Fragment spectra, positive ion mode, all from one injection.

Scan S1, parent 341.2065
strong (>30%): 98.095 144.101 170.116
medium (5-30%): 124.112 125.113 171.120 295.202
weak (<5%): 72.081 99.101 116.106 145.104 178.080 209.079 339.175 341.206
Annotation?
Likely Perindoprilat, CCCC(NC(C)C(=O)N1C(C(=O)O)CC2CCCCC21)C(=O)O or a close isomer (C17H28N2O5, [M+H]+). Class: Carboxylic acids and derivatives. (p = 0.80). Retention time: 199 s.
Structure candidates for C17H28N2O5 [M+H]+, most likely first: Perindoprilat, CCCC(NC(C)C(=O)N1C(C(=O)O)CC2CCCCC21)C(=O)O 0.80; not listed 0.20
Peak formulas, by exact mass: 341.206 C17H29N2O5+ (precursor); 170.116 C9H16NO2+; 144.101 C7H14NO2+; 124.112 C8H14N+; 98.095 C6H12N+

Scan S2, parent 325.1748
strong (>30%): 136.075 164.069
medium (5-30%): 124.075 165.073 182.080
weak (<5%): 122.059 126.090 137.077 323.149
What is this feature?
Best ion formula, uncertain: C16H25N2O5+. This spectrum alone may not be enough to confirm it. (p = 0.72). Retention time: 219 s.
Peak formulas, by exact mass: 182.080 C9H12NO3+; 164.069 C9H10NO2+; 136.075 C8H10NO+

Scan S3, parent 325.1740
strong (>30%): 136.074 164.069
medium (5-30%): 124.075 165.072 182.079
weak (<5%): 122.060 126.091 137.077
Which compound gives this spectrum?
Best ion formula, uncertain: C16H25N2O5+. This spectrum alone may not be enough to confirm it. (p = 0.72). Retention time: 221 s.
Peak formulas, by exact mass: 182.079 C9H12NO3+; 164.069 C9H10NO2+; 136.074 C8H10NO+

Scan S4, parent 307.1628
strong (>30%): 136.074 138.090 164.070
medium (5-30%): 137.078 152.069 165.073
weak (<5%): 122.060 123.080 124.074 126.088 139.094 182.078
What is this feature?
The ion is C16H23N2O4+. This scan alone may not settle the call. (p = 0.96). Retention time: 230 s.
Peak formulas, by exact mass: 164.070 C9H10NO2+; 152.069 C8H10NO2+; 138.090 C8H12NO+; 136.074 C8H10NO+; 122.060 C7H8NO+

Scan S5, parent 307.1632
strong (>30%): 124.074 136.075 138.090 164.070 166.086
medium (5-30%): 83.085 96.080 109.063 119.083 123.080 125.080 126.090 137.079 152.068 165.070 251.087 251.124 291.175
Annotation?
The ion is C16H23N2O4+. This scan alone may not settle the call. (p = 0.92). Retention time: 238 s.
Peak formulas, by exact mass: 251.124 C14H19O4+ loss of C2H4N2; 166.086 C9H12NO2+; 164.070 C9H10NO2+; 152.068 C8H10NO2+; 138.090 C8H12NO+; 136.075 C8H10NO+; 126.090 C7H12NO+; 119.083 C9H11+; 109.063 C7H9O+; 96.080 C6H10N+; 83.085 C6H11+

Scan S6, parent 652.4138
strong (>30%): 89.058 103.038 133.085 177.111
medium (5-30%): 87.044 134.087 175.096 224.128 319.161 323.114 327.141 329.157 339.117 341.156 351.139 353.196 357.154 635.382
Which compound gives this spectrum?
[M+NH4]+ of C28H58O15, probably HO-PEG14-OH, OCCOCCOCCOCCOCCOCCOCCOCCOCCOCCOCCOCCOCCOCCO. Class: Organooxygen compounds. (p = 0.81). Retention time: 241 s.
Structure candidates for C28H58O15 [M+NH4]+, most likely first: HO-PEG14-OH, OCCOCCOCCOCCOCCOCCOCCOCCOCCOCCOCCOCCOCCOCCO 0.81; not listed 0.19
Peak formulas, by exact mass: 635.382 C28H59O15+ loss of NH3; 351.139 C18H23O7+; 341.156 C17H25O7+; 329.157 C16H25O7+; 327.141 C16H23O7+; 224.128 C12H18NO3+; 177.111 C8H17O4+ (piece *CCOCCOCCOCCO); 175.096 C8H15O4+; 133.085 C6H13O3+ (piece *CCOCCOCCO); 103.038 C4H7O3+; 89.058 C4H9O2+ (piece *CCOCCO); 87.044 C4H7O2+

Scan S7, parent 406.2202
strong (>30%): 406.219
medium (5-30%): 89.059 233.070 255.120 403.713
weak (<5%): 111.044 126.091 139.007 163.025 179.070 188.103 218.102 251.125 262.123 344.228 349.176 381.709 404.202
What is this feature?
Best ion formula, uncertain: C20H33NNaO6+. Another ion of the same compound would help confirm this. (p = 0.72). Retention time: 252 s.
Peak formulas, by exact mass: 406.219 C20H33NNaO6+ (precursor); 218.102 C9H16NO5+; 126.091 C7H12NO+; 111.044 C6H7O2+; 89.059 C4H9O2+

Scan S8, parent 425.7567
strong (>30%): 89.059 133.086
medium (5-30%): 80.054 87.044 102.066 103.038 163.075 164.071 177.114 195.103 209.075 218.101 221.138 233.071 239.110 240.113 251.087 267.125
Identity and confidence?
By mass alone: 103.038 C4H7O3+, 89.059 C4H9O2+, 87.044 C4H7O2+. Retention time: 256 s.

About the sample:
Source given for the study: Homo sapiens
Acquired on: maXis
Study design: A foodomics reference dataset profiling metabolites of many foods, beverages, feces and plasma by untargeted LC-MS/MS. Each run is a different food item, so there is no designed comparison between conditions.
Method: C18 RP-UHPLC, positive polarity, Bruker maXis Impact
Extract: ethanol
Project: CIAO C18-LC-MS/MS Positive Polarity
